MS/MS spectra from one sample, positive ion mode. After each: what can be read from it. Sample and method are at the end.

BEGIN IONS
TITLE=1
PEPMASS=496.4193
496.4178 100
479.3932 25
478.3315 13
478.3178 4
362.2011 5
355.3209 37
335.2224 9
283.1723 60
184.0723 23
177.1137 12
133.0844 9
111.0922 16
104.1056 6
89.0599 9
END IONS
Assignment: Neutral losses: NH3 to 479.3932. Small ions: 111.0922 C6H11N2+, 89.0599 C4H9O2+. RT = 3.1 min

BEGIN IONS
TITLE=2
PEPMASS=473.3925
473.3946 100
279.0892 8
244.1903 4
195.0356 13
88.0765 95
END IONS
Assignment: Small ions: 88.0765 C4H10NO+. Ranked ion formulas (unconfirmed): C26H53N2O5+ 0.19. RT = 3.1 min

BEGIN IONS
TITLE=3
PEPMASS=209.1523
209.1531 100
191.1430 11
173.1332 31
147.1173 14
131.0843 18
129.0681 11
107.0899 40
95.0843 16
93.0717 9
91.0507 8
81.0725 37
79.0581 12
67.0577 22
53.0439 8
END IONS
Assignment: Neutral losses: H2O to 191.1430. Ion formula probably C13H21O2+. This ion alone may not settle the call. RT = 3.1 min

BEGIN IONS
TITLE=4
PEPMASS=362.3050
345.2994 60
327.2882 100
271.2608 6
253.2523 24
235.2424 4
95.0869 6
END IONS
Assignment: Ion formula probably C23H40NO2+. This spectrum alone may not be enough to confirm it. RT = 3.2 min

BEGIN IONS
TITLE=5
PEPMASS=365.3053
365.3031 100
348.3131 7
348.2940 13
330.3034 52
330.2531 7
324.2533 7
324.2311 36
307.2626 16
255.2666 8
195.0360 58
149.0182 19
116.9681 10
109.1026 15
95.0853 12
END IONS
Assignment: Small ions: 95.0853 C7H11+. RT = 3.2 min

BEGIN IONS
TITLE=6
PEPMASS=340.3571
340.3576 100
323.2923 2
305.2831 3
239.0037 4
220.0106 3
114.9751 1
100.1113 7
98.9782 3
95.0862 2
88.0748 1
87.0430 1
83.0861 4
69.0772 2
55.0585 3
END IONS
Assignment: Small ions: 100.1113 C6H14N+, 95.0862 C7H11+, 83.0861 C6H11+. RT = 3.4 min

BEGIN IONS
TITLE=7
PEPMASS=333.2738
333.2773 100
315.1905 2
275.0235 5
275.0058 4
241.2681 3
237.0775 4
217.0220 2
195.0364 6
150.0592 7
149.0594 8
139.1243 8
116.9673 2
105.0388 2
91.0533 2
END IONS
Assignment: Ion formula probably C20H38NaO2+. This ion alone may not settle the call. RT = 3.4 min

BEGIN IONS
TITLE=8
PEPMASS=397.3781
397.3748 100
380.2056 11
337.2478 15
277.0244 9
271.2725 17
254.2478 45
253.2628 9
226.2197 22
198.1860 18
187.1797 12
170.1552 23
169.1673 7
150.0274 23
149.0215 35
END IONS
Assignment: Small ions: 170.1552 C10H20NO+. RT = 3.5 min

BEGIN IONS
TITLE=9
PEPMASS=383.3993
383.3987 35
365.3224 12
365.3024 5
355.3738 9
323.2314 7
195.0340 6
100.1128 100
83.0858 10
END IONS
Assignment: Ion formula probably C24H51N2O+. This ion alone may not settle the call. RT = 3.5 min

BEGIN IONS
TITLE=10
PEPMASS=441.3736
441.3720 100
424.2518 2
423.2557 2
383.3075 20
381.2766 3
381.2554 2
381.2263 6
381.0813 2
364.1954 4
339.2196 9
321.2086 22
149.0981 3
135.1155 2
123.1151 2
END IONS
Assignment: Ion formula probably C30H49O2+. This spectrum alone may not be enough to confirm it. RT = 3.6 min

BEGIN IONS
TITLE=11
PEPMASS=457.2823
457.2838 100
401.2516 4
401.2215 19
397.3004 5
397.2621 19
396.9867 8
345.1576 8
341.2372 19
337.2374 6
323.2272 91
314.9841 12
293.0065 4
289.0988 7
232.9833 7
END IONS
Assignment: Neutral losses: C4H8 to 401.2215, C2H4O2 to 397.2621. Ranked ion formulas (unconfirmed): C21H47O6P2+ 0.12. RT = 3.7 min

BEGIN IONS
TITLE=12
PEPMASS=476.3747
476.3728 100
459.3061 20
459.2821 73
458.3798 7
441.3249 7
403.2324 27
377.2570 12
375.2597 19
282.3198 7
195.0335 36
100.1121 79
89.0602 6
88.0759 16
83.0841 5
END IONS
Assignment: Ion formula probably C29H50NO4+. This spectrum alone may not be enough to confirm it. RT = 3.7 min

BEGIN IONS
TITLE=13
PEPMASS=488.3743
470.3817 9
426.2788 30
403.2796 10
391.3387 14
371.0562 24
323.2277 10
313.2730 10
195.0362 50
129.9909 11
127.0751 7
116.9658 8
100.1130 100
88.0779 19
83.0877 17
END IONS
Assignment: Small ions: 100.1130 C6H14N+. Ranked ion formulas (unconfirmed): C27H54NO4S+ 0.09. RT = 3.8 min

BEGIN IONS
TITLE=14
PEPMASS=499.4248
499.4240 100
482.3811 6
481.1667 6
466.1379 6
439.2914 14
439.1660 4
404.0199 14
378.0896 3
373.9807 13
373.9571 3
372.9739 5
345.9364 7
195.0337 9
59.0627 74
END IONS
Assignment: Ion formula probably C32H55N2O2+. This ion alone may not settle the call. RT = 3.8 min

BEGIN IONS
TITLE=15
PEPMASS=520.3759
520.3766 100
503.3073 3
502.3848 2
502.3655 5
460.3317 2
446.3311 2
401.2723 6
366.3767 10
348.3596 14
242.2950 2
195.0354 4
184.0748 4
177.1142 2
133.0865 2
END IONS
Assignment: Neutral losses: H2O to 502.3655. Ion formula probably C27H55NO6P+. RT = 4.0 min

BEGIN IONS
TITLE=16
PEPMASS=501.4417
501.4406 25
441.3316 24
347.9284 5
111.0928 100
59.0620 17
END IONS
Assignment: Small ions: 111.0928 C6H11N2+. Ranked ion formulas (unconfirmed): C32H57N2O2+ 0.46. RT = 4.1 min

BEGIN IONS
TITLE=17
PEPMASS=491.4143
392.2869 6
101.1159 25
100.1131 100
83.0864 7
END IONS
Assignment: Small ions: 100.1131 C6H14N+, 83.0864 C6H11+. RT = 4.1 min

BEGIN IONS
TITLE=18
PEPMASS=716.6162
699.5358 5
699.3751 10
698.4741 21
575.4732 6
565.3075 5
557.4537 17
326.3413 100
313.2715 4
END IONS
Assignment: Main product ions: 557.4537 C36H61O4+, 326.3413 C21H44NO+. Ion formula probably C45H82NO5+. RT = 4.2 min

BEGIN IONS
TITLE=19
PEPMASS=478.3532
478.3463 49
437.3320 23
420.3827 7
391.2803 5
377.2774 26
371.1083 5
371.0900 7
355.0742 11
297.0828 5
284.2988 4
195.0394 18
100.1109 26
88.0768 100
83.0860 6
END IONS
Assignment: Small ions: 88.0768 C4H10NO+, 83.0860 C6H11+. RT = 4.3 min

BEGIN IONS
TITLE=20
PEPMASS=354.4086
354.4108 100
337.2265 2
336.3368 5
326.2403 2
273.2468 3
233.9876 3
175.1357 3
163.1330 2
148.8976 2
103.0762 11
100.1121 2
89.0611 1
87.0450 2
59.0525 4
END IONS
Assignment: Ion formula probably C24H52N+. RT = 4.5 min

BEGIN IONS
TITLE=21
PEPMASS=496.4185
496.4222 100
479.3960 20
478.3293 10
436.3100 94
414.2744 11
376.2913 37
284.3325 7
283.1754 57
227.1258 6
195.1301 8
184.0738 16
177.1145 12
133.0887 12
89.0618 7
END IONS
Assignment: Ion formula probably C26H58NO7+. This spectrum alone may not be enough to confirm it. RT = 4.8 min

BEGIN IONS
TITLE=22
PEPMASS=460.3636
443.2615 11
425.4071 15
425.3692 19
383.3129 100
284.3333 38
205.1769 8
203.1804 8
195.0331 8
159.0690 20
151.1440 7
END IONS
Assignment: Neutral losses: C6H8O6 to 284.3333. Ion formula probably C25H50NO6+. A better scan would help confirm this. RT = 4.9 min

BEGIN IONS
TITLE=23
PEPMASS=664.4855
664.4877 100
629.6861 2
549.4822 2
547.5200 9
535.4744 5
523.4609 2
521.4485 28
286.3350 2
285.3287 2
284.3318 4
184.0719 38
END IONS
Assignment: Main product ions: 535.4744 C34H63O4+, 284.3318 C19H42N+. Likely the lipid PC 27:0 (C35H70NO8P, [M+H]+). RT = 5.0 min

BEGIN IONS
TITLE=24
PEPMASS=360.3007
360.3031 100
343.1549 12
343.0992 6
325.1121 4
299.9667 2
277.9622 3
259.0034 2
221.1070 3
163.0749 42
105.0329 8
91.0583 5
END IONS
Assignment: Ranked ion formulas (unconfirmed): C22H38N3O+ 0.14. RT = 5.1 min

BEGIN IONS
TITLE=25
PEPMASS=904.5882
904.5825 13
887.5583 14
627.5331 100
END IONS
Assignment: Likely the lipid PI 38:4 (C47H83O13P, [M+NH4]+). RT = 5.6 min

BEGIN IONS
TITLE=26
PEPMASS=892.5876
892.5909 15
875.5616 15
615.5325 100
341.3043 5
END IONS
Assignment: Neutral losses: NH3 to 875.5616. Peaks explained: 875.5616 C46H84O13P+, 615.5325 C40H71O4+, 341.3043 C21H41O3+. Likely the lipid PI 37:3 (C46H83O13P, [M+NH4]+). RT = 6.0 min

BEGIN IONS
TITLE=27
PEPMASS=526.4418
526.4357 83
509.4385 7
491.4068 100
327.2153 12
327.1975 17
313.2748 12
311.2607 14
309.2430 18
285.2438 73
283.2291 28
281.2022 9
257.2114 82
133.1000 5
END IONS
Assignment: Neutral losses: H2O + NH3 to 491.4068. Ranked ion formulas (unconfirmed): C31H60NO5+ 0.27. RT = 6.1 min

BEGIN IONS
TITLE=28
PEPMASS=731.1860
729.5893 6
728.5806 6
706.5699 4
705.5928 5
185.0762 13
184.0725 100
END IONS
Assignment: Ranked ion formulas (unconfirmed): C40H31N2O12+ 0.09. RT = 6.2 min

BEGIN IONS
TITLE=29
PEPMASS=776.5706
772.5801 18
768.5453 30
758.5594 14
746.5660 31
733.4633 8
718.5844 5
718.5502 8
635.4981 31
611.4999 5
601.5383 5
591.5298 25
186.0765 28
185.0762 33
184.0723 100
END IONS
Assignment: Neutral losses: H2O to 758.5594, CH2O to 746.5660. RT = 6.6 min

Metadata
Species: Homo sapiens
Material: cultured liver cells
Method: positive mode QTOF
Strain: HepG2
Title: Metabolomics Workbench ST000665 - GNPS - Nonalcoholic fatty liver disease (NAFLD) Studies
